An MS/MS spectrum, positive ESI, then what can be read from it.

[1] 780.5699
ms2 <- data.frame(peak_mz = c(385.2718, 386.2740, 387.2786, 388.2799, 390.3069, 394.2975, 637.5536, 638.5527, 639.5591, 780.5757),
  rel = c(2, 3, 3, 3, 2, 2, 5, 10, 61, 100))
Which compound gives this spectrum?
Tentative composition C41H83NO10P+. Likely class: Glycerophospholipids. Confidence 0.74. Observed at 7.2 min.
Peaks: 637.5536 C36H78O6P+; 639.5591 C39H75O6+; 780.5757 C41H83NO10P+ precursor

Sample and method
Organism or sample type: Mus musculus
Genotype: db/m control
Material: Retina
Method: positive ion mode
Health: control
Study: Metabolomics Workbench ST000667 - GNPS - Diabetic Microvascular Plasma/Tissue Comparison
Keywords: Metabolomics Workbench, ST000667, MS analysis
